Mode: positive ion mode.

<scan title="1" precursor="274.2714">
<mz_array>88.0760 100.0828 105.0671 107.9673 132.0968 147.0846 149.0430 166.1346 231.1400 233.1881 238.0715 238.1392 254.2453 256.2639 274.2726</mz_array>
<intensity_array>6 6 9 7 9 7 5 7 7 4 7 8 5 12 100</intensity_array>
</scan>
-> Ion formula probably C16H36NO2+. A better scan would help confirm this. Eluted at 578 s.

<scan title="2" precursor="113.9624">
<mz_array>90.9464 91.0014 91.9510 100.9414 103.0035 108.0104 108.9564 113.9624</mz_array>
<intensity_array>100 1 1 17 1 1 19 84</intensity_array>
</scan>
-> Likely inorganic or metal-containing ion. A better scan would help confirm this. Estimated probability 0.76. Eluted at 606 s.

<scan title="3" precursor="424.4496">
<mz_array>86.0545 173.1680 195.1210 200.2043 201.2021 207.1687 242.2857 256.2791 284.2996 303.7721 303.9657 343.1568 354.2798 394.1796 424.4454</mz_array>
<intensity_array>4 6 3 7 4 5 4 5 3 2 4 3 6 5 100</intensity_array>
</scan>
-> Ion formula probably C28H58NO+. A better scan would help confirm this. Eluted at 564 s.

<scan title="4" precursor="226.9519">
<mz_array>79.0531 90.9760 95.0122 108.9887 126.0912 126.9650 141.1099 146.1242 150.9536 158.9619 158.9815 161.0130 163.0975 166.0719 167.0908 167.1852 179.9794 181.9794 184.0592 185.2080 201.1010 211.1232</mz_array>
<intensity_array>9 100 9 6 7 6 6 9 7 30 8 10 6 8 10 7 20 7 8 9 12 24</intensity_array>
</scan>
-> Reads as salt cluster ion (C3HO4F3Na3+). A better scan would help confirm this. Estimated probability 0.95. Eluted at 594 s.

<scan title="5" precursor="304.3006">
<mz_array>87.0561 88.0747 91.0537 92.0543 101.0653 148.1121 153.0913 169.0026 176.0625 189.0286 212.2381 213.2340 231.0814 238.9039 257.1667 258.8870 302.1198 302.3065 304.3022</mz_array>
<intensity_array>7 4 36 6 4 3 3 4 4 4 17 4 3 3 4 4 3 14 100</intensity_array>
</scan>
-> Neutral losses: C3H9NO2 to 213.2340. Small ions: 91.0537 C7H7+, 88.0747 C4H10NO+, 87.0561 C3H7N2O+. Commonly read as 91.0537 (benzyl or tropylium), though other structures fit. Eluted at 598 s.

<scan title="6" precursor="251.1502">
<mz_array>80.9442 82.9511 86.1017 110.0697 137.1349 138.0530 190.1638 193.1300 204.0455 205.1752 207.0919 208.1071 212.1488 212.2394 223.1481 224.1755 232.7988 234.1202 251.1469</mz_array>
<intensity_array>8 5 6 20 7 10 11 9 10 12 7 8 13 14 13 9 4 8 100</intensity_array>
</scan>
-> Ion formula probably C12H19N4O2+. A better scan would help confirm this. Eluted at 578 s.

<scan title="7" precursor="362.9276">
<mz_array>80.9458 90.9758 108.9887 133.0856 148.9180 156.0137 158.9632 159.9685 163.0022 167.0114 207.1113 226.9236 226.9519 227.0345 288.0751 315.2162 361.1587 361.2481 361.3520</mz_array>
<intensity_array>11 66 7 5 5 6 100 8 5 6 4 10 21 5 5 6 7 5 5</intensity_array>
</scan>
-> Likely inorganic or metal-containing ion. Estimated probability 0.80. Eluted at 598 s.

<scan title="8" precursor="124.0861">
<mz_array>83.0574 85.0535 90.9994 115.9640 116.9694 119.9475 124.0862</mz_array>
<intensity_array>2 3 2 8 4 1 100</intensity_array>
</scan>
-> Ion formula probably C6H10N3+. A better scan would help confirm this. Eluted at 601 s.

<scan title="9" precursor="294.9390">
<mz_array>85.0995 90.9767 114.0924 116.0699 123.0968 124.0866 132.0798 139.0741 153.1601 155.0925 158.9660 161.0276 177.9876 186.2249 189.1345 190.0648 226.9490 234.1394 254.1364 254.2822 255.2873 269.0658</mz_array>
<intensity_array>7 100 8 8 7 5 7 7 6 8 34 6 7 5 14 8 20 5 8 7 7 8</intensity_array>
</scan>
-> Small ions: 85.0995 C6H13+. Eluted at 597 s.

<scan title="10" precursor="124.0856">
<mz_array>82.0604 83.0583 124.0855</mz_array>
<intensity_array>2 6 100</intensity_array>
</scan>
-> Ion formula probably C6H10N3+. A better scan would help confirm this. Estimated probability 0.85. Eluted at 568 s.

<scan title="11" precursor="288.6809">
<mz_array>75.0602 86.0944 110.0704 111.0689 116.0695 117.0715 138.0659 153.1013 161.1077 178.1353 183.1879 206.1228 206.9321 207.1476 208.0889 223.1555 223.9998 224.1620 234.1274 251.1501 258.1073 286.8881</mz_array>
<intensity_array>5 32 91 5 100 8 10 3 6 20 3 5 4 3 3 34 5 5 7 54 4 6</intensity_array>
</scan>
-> Small ions: 86.0944 C5H12N+. Commonly read as 86.0944 (leucine or isoleucine immonium), though other structures fit. Eluted at 601 s.

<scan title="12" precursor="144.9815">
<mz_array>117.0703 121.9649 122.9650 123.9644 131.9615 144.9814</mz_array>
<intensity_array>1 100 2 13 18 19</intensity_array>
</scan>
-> Likely inorganic or metal-containing ion. Estimated probability 0.80. Eluted at 587 s.

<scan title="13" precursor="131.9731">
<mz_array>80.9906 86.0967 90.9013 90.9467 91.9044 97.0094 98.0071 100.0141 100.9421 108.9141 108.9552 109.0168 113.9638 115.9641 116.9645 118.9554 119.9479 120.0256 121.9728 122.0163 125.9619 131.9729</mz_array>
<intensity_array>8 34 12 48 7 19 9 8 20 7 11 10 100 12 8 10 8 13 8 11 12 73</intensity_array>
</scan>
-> Likely inorganic or metal-containing ion. Estimated probability 0.80. Eluted at 604 s.

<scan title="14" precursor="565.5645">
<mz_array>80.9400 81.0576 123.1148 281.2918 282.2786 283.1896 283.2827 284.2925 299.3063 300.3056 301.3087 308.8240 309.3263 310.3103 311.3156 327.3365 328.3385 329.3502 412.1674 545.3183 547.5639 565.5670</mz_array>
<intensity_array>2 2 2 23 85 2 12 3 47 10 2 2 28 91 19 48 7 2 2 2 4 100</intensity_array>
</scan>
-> Assigned ions: 310.3103 C20H40NO+, 282.2786 C18H36NO+. [M+H]+ of C36H72N2O2; probably N-[2-(hexadecanoylamino)ethyl]octadecanamide, CCCCCCCCCCCCCCCCCC(=O)NCCNC(=O)CCCCCCCCCCCCCCC or a near isomer. Estimated probability 0.72. Eluted at 565 s.
Structure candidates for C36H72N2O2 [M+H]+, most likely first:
- N-[2-(hexadecanoylamino)ethyl]octadecanamide, CCCCCCCCCCCCCCCCCC(=O)NCCNC(=O)CCCCCCCCCCCCCCC 72%
- other 28%

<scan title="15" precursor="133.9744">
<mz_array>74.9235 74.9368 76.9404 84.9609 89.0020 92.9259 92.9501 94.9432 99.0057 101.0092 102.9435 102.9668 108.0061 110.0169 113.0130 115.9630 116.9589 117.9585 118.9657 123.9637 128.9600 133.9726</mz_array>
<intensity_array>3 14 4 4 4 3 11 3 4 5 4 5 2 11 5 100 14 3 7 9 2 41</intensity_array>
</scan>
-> Likely inorganic or metal-containing ion. Estimated probability 0.80. Eluted at 602 s.

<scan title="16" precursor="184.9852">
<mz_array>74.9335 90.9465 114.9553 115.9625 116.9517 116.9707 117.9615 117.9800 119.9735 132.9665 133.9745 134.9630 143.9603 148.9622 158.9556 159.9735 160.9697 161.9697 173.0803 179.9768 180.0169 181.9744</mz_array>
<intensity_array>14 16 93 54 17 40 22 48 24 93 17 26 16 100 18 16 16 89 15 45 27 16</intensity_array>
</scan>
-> Likely inorganic or metal-containing ion. Estimated probability 0.80. Eluted at 604 s.

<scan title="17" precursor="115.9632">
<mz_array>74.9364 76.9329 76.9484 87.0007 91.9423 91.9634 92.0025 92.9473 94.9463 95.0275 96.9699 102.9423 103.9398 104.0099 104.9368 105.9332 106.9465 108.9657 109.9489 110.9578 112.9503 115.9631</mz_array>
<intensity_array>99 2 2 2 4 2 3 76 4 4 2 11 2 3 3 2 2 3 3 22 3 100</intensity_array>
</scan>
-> Likely inorganic or metal-containing ion. Estimated probability 0.80. Eluted at 603 s.

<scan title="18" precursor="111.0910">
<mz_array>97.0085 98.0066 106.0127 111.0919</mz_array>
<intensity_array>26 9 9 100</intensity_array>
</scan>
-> Ion formula probably C6H11N2+. A better scan would help confirm this. Eluted at 596 s.

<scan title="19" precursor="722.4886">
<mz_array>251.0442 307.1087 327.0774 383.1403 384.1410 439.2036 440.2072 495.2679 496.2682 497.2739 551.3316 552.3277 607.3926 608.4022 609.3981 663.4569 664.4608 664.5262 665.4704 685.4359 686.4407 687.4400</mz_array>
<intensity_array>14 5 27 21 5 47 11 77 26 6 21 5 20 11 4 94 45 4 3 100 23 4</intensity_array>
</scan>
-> Peaks explained: 607.3926 C38H56O4P+, 439.2036 C26H32O4P+. Ion formula probably C44H69NO5P+. Eluted at 573 s.

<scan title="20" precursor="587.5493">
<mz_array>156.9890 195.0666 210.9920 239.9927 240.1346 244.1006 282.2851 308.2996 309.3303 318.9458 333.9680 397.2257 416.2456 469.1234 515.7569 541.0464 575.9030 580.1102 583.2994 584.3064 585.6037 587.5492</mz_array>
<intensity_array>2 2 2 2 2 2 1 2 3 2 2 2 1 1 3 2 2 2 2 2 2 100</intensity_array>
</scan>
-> Ion formula C36H72N2NaO2+; adduct and structure open. Another ion of the same compound would help confirm this. Eluted at 571 s.

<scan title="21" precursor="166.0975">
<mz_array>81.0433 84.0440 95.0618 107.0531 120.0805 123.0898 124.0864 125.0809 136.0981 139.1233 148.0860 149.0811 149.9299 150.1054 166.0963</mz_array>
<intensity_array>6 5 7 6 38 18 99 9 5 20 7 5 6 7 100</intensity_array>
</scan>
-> Peaks explained: 148.0860 C8H10N3+, 124.0864 C6H10N3+, 123.0898 C7H11N2+, 84.0440 C4H6NO+, 81.0433 C4H5N2+. Ion C8H12N3O+, likely [M+H]+ of C8H11N3O; structure open. Estimated probability 0.85. Eluted at 594 s.

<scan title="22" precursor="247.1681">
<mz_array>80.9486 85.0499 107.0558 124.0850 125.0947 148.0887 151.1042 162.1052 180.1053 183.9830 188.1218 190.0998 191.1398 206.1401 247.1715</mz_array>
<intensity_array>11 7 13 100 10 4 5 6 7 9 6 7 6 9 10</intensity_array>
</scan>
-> Ion formula probably C12H19N6+. A better scan would help confirm this. Estimated probability 0.90. Eluted at 596 s.

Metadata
Organism listed for the study: Escherichia coli
MS platform: maXis 4G
Sample: medium: tryptic soy broth; material: culture supernatant; extract: solid-phase extraction, methanol eluate
Data set: AMG Bloom Attack
MassIVE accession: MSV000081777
